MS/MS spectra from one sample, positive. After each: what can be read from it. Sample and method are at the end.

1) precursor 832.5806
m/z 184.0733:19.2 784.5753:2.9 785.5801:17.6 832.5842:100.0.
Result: Ion formula C46H84NNaO8P+; adduct and structure open. Another ion of the same compound would help confirm this. Observed at 6.4 min.

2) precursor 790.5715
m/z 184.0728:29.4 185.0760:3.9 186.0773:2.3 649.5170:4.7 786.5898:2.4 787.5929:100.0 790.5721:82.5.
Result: Ion formula C46H81NO7P+; adduct and structure open. Observed at 6.6 min.

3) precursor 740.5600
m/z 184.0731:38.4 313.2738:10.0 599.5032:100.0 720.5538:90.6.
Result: Best ion formula, uncertain: C42H79NO7P+. Observed at 6.4 min.
Assigned peaks: 184.0731 = C5H15NO4P+ | 313.2738 = C19H37O3+ | 599.5032 = C39H67O4+

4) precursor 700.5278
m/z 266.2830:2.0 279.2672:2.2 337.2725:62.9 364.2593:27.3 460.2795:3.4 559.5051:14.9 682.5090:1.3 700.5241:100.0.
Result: Tentatively the lipid PE O-34:3 (C39H74NO7P, [M+H]+). Observed at 6.8 min.
Assigned peaks: 337.2725 = C21H37O3+ | 364.2593 = C18H39NO4P+ | 460.2795 = C23H43NO6P+ | 559.5051 = C37H67O3+ | 700.5241 = precursor

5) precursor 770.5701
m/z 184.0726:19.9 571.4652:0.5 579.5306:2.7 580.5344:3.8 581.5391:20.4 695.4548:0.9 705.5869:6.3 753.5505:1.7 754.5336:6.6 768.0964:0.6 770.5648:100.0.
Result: Best ion formula, uncertain: C43H81NO8P+. A better scan would help confirm this. Observed at 6.3 min.
Assigned peaks: 184.0726 = C5H15NO4P+ | 579.5306 = C37H71O4+ | 754.5336 = C42H77NO8P+ loss of CH4 | 770.5648 = precursor

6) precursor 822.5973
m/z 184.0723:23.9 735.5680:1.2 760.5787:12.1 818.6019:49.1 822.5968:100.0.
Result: Best ion formula, uncertain: C47H85NO8P+. Observed at 6.8 min.

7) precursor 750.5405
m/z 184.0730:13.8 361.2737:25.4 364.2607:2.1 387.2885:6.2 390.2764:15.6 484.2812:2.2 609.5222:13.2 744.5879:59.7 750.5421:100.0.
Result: Ion formula C43H77NO7P+; adduct and structure open. Observed at 6.9 min.

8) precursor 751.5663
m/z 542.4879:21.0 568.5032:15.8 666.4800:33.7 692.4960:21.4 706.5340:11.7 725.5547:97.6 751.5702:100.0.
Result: Tentatively the lipid SM 36:2;O2 (C41H81N2O6P, [M+Na]+). Another ion of the same compound would help confirm this. Observed at 6.1 min.
Assigned peaks: 542.4879 = C34H65NNaO2+ | 666.4800 = C36H70NNaO6P+ loss of C5H11N | 692.4960 = C38H72NNaO6P+ loss of C3H9N | 751.5702 = precursor

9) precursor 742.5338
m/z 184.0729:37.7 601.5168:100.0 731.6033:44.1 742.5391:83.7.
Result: Best ion formula, uncertain: C41H77NO8P+. Observed at 6.6 min.
Assigned peaks: 184.0729 = C5H15NO4P+ | 601.5168 = C39H69O4+ | 742.5391 = precursor

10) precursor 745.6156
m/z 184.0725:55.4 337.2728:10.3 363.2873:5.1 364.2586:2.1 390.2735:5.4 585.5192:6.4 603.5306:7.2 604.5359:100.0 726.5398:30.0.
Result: Ion formula C42H86N2O6P+; adduct and structure open. Observed at 7.0 min.

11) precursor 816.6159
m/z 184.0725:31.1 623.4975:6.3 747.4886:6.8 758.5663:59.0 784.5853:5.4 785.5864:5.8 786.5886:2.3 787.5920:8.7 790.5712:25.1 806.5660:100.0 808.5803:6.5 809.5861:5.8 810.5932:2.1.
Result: Best ion formula, uncertain: C45H87NO9P+. A better scan would help confirm this. Observed at 6.6 min.

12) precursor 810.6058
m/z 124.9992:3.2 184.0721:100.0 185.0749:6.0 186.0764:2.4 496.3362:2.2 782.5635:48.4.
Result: Likely formula C46H84NO8P ([M+H]+, ion C46H85NO8P+). Observed at 6.4 min.
Assigned peaks: 184.0721 = C5H15NO4P+ | 782.5635 = C44H81NO8P+ loss of C2H4

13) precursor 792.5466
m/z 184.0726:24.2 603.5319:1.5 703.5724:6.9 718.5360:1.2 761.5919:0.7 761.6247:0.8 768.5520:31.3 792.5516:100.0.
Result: Best ion formula, uncertain: C45H79NO8P+. A better scan would help confirm this. Observed at 6.0 min.

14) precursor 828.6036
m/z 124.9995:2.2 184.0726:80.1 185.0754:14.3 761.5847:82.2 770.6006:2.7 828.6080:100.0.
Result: Best ion formula, uncertain: C46H87NO9P+. A better scan would help confirm this. Observed at 7.0 min.

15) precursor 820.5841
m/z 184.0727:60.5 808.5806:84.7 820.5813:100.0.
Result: Likely formula C47H82NO8P ([M+H]+, ion C47H83NO8P+). Observed at 6.5 min.
Assigned peaks: 184.0727 = C5H15NO4P+ | 820.5813 = precursor

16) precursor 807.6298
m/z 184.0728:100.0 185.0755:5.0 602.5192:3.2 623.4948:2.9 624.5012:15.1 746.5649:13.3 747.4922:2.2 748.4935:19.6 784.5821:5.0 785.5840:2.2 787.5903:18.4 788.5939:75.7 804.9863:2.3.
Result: Likely formula C47H87N2O6P ([M+H]+, ion C47H88N2O6P+). A better scan would help confirm this. Observed at 6.6 min.
Assigned peaks: 184.0728 = C5H15NO4P+ | 624.5012 = C36H69N2O4P+• | 746.5649 = C45H79O6P+•

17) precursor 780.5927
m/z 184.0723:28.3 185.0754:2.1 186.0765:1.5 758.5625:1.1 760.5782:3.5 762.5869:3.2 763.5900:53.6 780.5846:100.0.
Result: Best ion formula, uncertain: C45H83NO7P+. Likely class: Glycerophospholipids. Observed at 6.9 min.
Assigned peaks: 184.0723 = C5H15NO4P+ | 763.5900 = C45H82NO6P+• | 780.5846 = precursor

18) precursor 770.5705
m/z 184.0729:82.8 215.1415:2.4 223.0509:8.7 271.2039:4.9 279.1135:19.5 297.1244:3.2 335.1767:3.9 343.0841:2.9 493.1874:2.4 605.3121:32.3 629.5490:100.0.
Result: Best ion formula, uncertain: C43H81NO8P+. Observed at 7.3 min.
Assigned peaks: 184.0729 = C5H15NO4P+ | 223.0509 = C11H12O3P+ | 271.2039 = C19H27O+ | 279.1135 = C15H20O3P+ | 629.5490 = C41H73O4+

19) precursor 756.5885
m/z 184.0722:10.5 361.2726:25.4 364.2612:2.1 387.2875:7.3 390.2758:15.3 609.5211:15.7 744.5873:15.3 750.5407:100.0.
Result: Best ion formula, uncertain: C43H83NO7P+. Observed at 6.9 min.

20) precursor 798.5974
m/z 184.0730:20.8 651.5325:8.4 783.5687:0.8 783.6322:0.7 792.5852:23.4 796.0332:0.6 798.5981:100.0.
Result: Best ion formula, uncertain: C45H85NO8P+. Observed at 6.9 min.
Assigned peaks: 184.0730 = C5H15NO4P+ | 798.5981 = precursor

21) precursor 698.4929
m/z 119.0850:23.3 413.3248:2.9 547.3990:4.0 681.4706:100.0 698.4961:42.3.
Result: Best ion formula, uncertain: C42H68NO7+. Observed at 6.2 min.
Assigned peaks: 119.0850 = C9H11+ | 547.3990 = C33H55O6+ | 681.4706 = C42H65O7+ loss of NH3 | 698.4961 = precursor
Ranked candidates for C42H64O7 [M+NH4]+: CCCCCCCCCCCCCCCCCC(=O)OCC(O)C1OC(c2ccc(C)c(C)c2)OC2COC(c3ccc(C)c(C)c3)OC21 (0.14) | other (0.86)

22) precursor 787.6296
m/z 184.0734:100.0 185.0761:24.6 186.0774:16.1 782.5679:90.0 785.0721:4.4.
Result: Best ion formula, uncertain: C44H88N2O7P+. Observed at 6.6 min.

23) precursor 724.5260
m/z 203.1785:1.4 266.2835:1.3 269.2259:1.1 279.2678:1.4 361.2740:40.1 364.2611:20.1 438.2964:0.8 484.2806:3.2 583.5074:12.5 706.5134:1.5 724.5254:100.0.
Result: Tentatively the lipid PE O-36:5 (C41H74NO7P, [M+H]+). Observed at 6.8 min.
Assigned peaks: 361.2740 = C23H37O3+ | 484.2806 = C25H43NO6P+ | 583.5074 = C39H67O3+ | 724.5254 = precursor

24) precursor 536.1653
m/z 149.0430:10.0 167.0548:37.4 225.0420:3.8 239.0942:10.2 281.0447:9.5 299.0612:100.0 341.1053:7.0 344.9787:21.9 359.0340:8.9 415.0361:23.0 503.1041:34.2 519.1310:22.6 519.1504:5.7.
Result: Likely siloxane background ion. Observed at 7.0 min.

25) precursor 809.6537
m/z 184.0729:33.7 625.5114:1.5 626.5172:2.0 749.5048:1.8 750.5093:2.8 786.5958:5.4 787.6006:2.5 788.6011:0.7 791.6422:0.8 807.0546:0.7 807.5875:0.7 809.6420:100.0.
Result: Tentatively the lipid SM 42:4;O2 (C47H89N2O6P, [M+H]+). A better scan would help confirm this. Observed at 7.1 min.
Assigned peaks: 184.0729 = C5H15NO4P+

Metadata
Organism: Homo sapiens
Run details: material: plasma
Project: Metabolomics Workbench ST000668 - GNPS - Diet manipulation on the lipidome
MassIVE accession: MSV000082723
